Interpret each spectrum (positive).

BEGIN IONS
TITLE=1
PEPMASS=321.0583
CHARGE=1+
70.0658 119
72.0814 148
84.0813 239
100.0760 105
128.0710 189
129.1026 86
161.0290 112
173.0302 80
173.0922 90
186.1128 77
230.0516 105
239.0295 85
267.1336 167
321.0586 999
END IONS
Fragments with one fitting formula: 173.0922 C7H13N2O3+, 129.1026 C6H13N2O+, 128.0710 C6H10NO2+, 100.0760 C5H10NO+, 84.0813 C5H10N+, 72.0814 C4H10N+, 70.0658 C4H8N+. Commonly read as 84.0813 (lysine or pipecolate immonium), 70.0658 (proline immonium), though other structures fit. RT = 17 s

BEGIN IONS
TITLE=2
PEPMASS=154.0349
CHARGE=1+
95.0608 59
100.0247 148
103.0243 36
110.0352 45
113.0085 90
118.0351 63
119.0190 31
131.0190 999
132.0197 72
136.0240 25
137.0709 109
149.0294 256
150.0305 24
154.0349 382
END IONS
Unknown. RT = 18 s

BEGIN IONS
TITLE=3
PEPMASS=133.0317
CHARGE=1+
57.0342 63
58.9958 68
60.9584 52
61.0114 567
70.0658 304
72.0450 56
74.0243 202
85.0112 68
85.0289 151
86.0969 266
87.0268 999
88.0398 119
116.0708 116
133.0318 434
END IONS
Neutral losses: CH2O2 to 87.0268, CH4S to 85.0289. Fragments with one fitting formula: 85.0289 C4H5O2+, 72.0450 C3H6NO+. RT = 19 s

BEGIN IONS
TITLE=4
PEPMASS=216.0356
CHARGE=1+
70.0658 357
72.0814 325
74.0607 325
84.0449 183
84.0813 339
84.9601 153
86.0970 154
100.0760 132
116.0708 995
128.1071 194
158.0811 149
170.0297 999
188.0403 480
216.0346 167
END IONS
Neutral losses: CO to 188.0403, CH2O2 to 170.0297. RT = 20 s

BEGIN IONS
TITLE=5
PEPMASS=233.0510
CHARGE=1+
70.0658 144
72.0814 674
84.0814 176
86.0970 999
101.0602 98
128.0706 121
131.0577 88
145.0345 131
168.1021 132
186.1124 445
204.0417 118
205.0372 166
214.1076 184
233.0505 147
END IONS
No annotation. RT = 21 s

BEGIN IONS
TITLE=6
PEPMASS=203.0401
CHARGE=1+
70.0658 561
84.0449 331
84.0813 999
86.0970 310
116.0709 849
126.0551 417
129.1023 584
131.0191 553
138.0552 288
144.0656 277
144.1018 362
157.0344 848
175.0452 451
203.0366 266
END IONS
Neutral losses: CO to 175.0452, CH2O2 to 157.0344. RT = 21 s

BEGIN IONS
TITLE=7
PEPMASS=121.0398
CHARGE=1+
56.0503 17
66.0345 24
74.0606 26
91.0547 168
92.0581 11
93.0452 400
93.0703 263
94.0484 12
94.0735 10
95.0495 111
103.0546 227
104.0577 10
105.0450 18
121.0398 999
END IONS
Ion formula C6H5N2O+; adduct and structure open. RT = 22 s

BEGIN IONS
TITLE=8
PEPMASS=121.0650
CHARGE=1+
56.0502 23
66.0345 30
74.0606 32
91.0547 285 C7H7+
92.0581 16
93.0452 583
93.0703 426 C7H9+
94.0484 18
94.0735 20
95.0496 174 C6H7O+
103.0546 386 C8H7+
104.0577 19
105.0451 25
121.0649 999 C8H9O+ (precursor)
END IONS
Ion formula C8H9O+; adduct and structure open. A better scan would help confirm this. RT = 23 s

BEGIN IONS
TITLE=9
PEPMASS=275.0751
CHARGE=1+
70.0658 112 C4H8N+
72.0814 73 C4H10N+
84.0450 59 C4H6NO+
84.0813 116 C5H10N+
126.0552 97 C6H8NO2+
129.1022 101
130.0862 42
136.0757 148 C8H10NO+
138.0549 216 C7H8NO2+
144.0655 53 C6H10NO3+
159.0277 999 C5H4N4NaO+
175.1193 74
187.1078 95
275.0747 58 C10H12N4NaO4+ (precursor)
END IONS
[M+Na]+ of C10H12N4O4, probably Deoxyinosine, O=c1[nH]cnc2c1ncn2C1CC(O)C(CO)O1. RT = 24 s.
Chance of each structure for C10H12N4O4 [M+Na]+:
  Deoxyinosine, O=c1[nH]cnc2c1ncn2C1CC(O)C(CO)O1 (71%)
  not listed (29%)

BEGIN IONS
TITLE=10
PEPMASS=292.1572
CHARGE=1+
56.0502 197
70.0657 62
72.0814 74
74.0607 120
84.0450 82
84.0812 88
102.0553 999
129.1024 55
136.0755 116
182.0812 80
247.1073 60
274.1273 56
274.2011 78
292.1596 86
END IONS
Fragments with one fitting formula: 102.0553 C4H8NO2+, 84.0812 C5H10N+, 84.0450 C4H6NO+, 74.0607 C3H8NO+, 72.0814 C4H10N+, 70.0657 C4H8N+. Tentative formulas, best first: C13H26NO4S+ 0.46. RT = 29 s

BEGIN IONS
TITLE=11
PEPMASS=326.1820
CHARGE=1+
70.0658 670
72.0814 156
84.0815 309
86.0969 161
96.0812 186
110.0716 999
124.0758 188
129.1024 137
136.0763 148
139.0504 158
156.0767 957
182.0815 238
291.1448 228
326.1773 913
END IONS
Neutral losses: H2O + NH3 to 291.1448. Fragments with one fitting formula: 156.0767 C6H10N3O2+, 139.0504 C6H7N2O2+, 129.1024 C6H13N2O+, 124.0758 C7H10NO+, 110.0716 C5H8N3+, 96.0812 C6H10N+, 86.0969 C5H12N+, 72.0814 C4H10N+, 70.0658 C4H8N+. Commonly read as 110.0716 (histidine immonium), 86.0969 (leucine or isoleucine immonium), 70.0658 (proline immonium), though other structures fit. Tentative formulas, best first: C14H24N5O4+ 0.35. RT = 30 s

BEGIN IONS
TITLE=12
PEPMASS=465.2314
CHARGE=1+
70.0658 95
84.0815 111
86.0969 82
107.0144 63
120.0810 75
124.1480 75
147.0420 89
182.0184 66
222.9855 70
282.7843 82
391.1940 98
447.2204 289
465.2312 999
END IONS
Fragments with one fitting formula: 120.0810 C8H10N+, 86.0969 C5H12N+, 84.0815 C5H10N+. Commonly read as 120.0810 (phenylalanine immonium), 86.0969 (leucine or isoleucine immonium), 84.0815 (lysine or pipecolate immonium), though other structures fit. RT = 32 s

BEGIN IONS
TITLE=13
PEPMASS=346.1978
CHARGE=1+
60.0451 98 C2H6NO+
70.0658 119 C4H8N+
72.0814 832 C4H10N+
84.0813 140 C5H10N+
86.0969 999 C5H12N+
105.0661 86 C3H9N2O2+
129.1023 132 C6H13N2O+
152.1438 95 C10H18N+
185.1648 764 C10H21N2O+
186.1127 126 C9H16NO3+
213.1591 247
216.0973 124
247.1292 86 C10H19N2O5+
249.2323 77
END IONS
Likely formula C15H27N3O6 ([M+H]+, ion C15H28N3O6+). RT = 36 s.
Chance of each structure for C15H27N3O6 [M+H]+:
  Val-Leu-Asp, CC(C)CC(NC(=O)C(N)C(C)C)C(=O)NC(CC(=O)O)C(=O)O (11%)
  Val-Ile-Asp, CCC(C)C(NC(=O)C(N)C(C)C)C(=O)NC(CC(=O)O)C(=O)O (5%)
  Leu-Val-Asp, CC(C)CC(N)C(=O)NC(C(=O)NC(CC(=O)O)C(=O)O)C(C)C (3%)
  not listed (81%)

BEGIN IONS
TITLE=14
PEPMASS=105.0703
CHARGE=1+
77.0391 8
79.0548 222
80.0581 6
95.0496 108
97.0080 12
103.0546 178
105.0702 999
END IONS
Ion formula C8H9+; adduct and structure open. RT = 38 s

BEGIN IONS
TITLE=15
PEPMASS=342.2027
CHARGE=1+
61.9615 50
84.0816 85 C5H10N+
86.0968 71 C5H12N+
88.1100 58
95.0610 83 C5H7N2+
110.0714 623 C5H8N3+
112.0410 55
129.1023 61 C6H13N2O+
156.0768 327 C6H10N3O2+
186.9728 61
241.0844 66
296.1982 276 C15H26N3O3+
306.0504 77
342.2021 999 C16H28N3O5+ (precursor)
END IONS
Likely formula C16H27N3O5 ([M+H]+, ion C16H28N3O5+). RT = 39 s.
Chance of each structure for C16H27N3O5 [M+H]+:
  O=C(CC(O)CCCCCCCO)NC(Cc1cnc[nH]1)C(=O)O (in silico) (16%)
  not listed (84%)

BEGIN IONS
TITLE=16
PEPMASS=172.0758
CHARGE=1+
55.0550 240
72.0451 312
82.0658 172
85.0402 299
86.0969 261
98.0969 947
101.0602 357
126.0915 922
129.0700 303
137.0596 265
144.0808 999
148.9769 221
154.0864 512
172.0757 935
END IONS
Tentative composition C11H10NO+. RT = 39 s

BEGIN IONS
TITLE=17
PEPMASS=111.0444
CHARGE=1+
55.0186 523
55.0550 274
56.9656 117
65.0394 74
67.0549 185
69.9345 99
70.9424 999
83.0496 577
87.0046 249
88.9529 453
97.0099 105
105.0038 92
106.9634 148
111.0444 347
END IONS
Likely formula C6H6O2 ([M+H]+, ion C6H7O2+). RT = 46 s

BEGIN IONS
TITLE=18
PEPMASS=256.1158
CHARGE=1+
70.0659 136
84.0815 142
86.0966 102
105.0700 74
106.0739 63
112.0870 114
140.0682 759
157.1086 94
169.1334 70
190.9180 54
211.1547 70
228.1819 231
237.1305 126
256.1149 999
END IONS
Fragments with one fitting formula: 157.1086 C6H13N4O+, 112.0870 C5H10N3+, 105.0700 C8H9+, 86.0966 C5H12N+, 84.0815 C5H10N+. Commonly read as 84.0815 (lysine or pipecolate immonium), though other structures fit. RT = 46 s

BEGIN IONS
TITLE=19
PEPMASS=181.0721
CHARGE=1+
83.0496 62 C5H7O+
95.0497 41
107.0853 51
111.0442 56
121.0650 67
124.0504 225 C5H6N3O+
135.0803 67
136.0757 68 C6H8N4+•
140.0683 54
142.0612 114 C5H8N3O2+
153.0919 47
163.0752 63
176.9805 85
181.0720 999 C7H9N4O2+ (precursor)
END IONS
Likely formula C7H8N4O2 ([M+H]+, ion C7H9N4O2+). RT = 49 s.
Chance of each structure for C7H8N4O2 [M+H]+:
  Theophylline, Cn1c(=O)c2[nH]cnc2n(C)c1=O (33%)
  Cn1c2ncnc-2c(O)n(C)c1=O (11%)
  3,7-dimethyl-9H-purine-6,8-dione, Cn1cnc(=O)c2c1[nH]c(=O)n2C (7%)
  not listed (49%)

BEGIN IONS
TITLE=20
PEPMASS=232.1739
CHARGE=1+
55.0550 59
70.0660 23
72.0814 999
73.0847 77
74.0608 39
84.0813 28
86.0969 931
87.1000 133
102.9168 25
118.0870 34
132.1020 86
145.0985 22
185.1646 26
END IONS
Tentatively ValylIsoleucine, CCC(C)C(NC(=O)C(N)C(C)C)C(=O)O or a related isomer (C11H22N2O3, [M+H]+). What was isolated is the M+1 isotope of that ion. RT = 49 s

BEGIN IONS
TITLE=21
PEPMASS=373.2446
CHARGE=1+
70.0654 65 C4H8N+
84.0450 92 C4H6NO+
84.0813 85 C5H10N+
86.0969 916 C5H12N+
90.1168 50
101.0714 94 C4H9N2O+
122.1358 58
130.0499 554 C5H8NO3+
147.0765 999 C5H11N2O3+
199.1801 362 C11H23N2O+
202.1416 62
227.1750 103 C12H23N2O2+
260.1602 155 C11H22N3O4+
END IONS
Tentatively Ile-Ile-Gln, CCC(C)C(N)C(=O)NC(C(=O)NC(CCC(N)=O)C(=O)O)C(C)CC or a related isomer (C17H32N4O5, [M+H]+). RT = 51 s.
Chance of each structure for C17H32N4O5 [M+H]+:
  Leu-Leu-Gln, CC(C)CC(N)C(=O)NC(CC(C)C)C(=O)NC(CCC(N)=O)C(=O)O (12%)
  Ile-Ile-Gln, CCC(C)C(N)C(=O)NC(C(=O)NC(CCC(N)=O)C(=O)O)C(C)CC (9%)
  Leu-Ile-Gln, CCC(C)C(NC(=O)C(N)CC(C)C)C(=O)NC(CCC(N)=O)C(=O)O (8%)
  Ile-Leu-Gln, CCC(C)C(N)C(=O)NC(CC(C)C)C(=O)NC(CCC(N)=O)C(=O)O (7%)
  not listed (64%)

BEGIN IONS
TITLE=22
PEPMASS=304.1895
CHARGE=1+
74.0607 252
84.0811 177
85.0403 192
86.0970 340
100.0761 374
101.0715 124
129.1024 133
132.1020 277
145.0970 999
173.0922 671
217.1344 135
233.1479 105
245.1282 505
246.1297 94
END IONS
Fragments with one fitting formula: 132.1020 C6H14NO2+, 129.1024 C6H13N2O+, 101.0715 C4H9N2O+, 100.0761 C5H10NO+, 86.0970 C5H12N+, 85.0403 C3H5N2O+, 84.0811 C5H10N+, 74.0607 C3H8NO+. Commonly read as 86.0970 (leucine or isoleucine immonium), 84.0811 (lysine or pipecolate immonium), though other structures fit. RT = 56 s

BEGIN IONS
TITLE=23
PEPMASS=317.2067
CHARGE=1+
70.0658 93 C4H8N+
72.0817 90 C4H10N+
82.0658 117 C5H8N+
84.0813 999 C5H10N+
86.0968 86 C5H12N+
98.0970 127 C6H12N+
128.0706 643 C6H10NO2+
130.0865 456 C6H12NO2+
142.0863 305 C7H12NO2+
203.1028 243 C8H15N2O4+
228.1591 136 C12H22NO3+
300.1434 70
317.2051 295 C15H29N2O5+ (precursor)
END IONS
Likely formula C15H28N2O5 ([M+H]+, ion C15H29N2O5+). RT = 64 s

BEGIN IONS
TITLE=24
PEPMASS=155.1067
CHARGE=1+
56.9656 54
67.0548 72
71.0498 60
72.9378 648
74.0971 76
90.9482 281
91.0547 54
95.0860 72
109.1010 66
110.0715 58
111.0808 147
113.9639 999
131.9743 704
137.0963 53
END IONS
Likely formula C9H14O2 ([M+H]+, ion C9H15O2+). Much of the strong signal is not assigned to this ion. RT = 88 s

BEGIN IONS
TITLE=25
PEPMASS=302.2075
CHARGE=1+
86.0969 999 C5H12N+
94.9289 47
101.9423 62
109.9578 51
163.1350 57
189.1226 110
199.1806 238 C11H23N2O+
227.1758 59 C12H23N2O2+
263.8066 67
END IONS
Likely formula C14H27N3O4 ([M+H]+, ion C14H28N3O4+). The call may need more than this one scan. RT = 94 s.
Chance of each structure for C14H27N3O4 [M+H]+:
  Ala-Ile-Val, CCC(C)C(NC(=O)C(C)N)C(=O)NC(C(=O)O)C(C)C (8%)
  Ala-Leu-Val, CC(C)CC(NC(=O)C(C)N)C(=O)NC(C(=O)O)C(C)C (4%)
  not listed (88%)

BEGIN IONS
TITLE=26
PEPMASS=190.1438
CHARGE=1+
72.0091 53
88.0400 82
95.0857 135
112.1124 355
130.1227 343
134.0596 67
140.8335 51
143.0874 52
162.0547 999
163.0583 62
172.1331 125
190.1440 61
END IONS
Tentative composition C9H20NO3+. This ion alone may not settle the call. Much of the strong signal is not assigned to this ion. RT = 101 s

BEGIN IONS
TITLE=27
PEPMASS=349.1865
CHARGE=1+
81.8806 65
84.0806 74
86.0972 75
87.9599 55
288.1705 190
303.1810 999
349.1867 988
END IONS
Neutral losses: CH2O2 to 303.1810. Fragments with one fitting formula: 84.0806 C5H10N+. Tentative formulas, best first: C16H29O8+ 0.08. RT = 117 s

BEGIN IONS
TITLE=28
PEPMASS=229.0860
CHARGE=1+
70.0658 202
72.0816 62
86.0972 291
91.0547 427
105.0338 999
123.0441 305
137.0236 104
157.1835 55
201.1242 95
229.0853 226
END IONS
Fragments with one fitting formula: 123.0441 C7H7O2+, 91.0547 C7H7+. Commonly read as 91.0547 (benzyl or tropylium), though other structures fit. RT = 123 s

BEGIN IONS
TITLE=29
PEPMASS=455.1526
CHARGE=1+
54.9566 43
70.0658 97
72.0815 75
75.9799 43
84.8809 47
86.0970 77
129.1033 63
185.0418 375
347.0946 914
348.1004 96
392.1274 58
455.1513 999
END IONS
Fragments with one fitting formula: 86.0970 C5H12N+, 70.0658 C4H8N+. RT = 132 s

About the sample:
Organism or sample type: Rattus norvegicus
Instrument: Q Exactive
Extract: methanol-water methanol-water (1:1)
Material: feces
Strain: Sprague Dawley
Method: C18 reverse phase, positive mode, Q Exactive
Latitude and longitude as deposited: 42.06 N, 87.67 W
Time: time point 2
Treatment: control diet
Dataset: ONR Primary - Stool and Plasma
Tags: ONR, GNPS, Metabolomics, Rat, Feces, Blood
